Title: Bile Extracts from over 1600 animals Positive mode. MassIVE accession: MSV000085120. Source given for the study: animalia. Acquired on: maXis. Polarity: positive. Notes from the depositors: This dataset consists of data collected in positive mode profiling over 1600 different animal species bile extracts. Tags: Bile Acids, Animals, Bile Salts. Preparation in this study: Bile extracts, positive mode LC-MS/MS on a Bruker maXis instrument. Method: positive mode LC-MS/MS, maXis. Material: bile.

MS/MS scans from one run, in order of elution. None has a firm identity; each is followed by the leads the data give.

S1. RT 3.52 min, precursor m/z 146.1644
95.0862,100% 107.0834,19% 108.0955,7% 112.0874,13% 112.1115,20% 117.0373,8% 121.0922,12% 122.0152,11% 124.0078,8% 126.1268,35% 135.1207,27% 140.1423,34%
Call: No confident match or formula.

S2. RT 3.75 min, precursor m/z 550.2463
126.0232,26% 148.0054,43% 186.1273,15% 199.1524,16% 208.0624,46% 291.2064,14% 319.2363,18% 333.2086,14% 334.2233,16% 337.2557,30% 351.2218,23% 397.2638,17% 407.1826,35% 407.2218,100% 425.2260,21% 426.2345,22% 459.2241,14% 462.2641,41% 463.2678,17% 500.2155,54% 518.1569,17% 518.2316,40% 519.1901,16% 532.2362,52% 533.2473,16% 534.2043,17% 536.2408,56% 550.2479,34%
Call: Likely formula C26H41NO8S ([M+Na]+, ion C26H41NNaO8S+). This scan alone may not settle the call.
Annotated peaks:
- 126.0232 C2H8NO3S+
- 148.0054 C4H6NO3S+
- 186.1273 C13H16N+
- 199.1524 C12H23S+
- 208.0624 C7H14NO4S+
- 333.2086 C17H33O4S+
- 334.2233 C16H32NO6+
- 425.2260 C24H34NaO5+ loss of C2H7NO3S
- 532.2362 C26H39NNaO7S+ loss of H2O
- 550.2479 C26H41NNaO8S+ precursor

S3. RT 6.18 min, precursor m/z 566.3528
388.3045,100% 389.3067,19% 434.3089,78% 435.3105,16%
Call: Losses from the precursor: C5H8O4 to 434.3089. Candidate ion formulas, none certain: C27H52NO11+ (95% of fragment height).

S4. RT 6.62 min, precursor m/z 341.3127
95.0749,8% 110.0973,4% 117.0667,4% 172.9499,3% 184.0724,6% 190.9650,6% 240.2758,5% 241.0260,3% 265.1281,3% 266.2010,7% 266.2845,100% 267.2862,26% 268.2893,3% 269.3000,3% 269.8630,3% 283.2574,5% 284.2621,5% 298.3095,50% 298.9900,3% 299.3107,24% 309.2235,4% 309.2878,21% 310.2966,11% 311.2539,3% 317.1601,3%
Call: Losses from the precursor: CH4O to 309.2878. Candidate ion formulas, none certain: C20H41N2O2+ (45% of fragment height).

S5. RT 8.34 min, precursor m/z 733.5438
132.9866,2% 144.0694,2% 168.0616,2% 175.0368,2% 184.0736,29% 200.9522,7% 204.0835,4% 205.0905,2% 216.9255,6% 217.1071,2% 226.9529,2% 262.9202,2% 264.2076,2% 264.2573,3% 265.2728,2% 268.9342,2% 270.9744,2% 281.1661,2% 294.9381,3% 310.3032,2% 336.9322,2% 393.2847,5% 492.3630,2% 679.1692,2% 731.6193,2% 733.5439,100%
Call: Tentative composition C39H78N2O8P+.
Annotated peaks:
- 132.9866 C2HN2O5+
- 204.0835 C8H14NO5+
- 733.5439 C39H78N2O8P+ precursor

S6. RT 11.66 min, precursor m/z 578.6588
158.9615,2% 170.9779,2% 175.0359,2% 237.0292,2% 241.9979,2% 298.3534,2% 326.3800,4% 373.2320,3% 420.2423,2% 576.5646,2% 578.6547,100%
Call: Tentative composition C40H84N+.
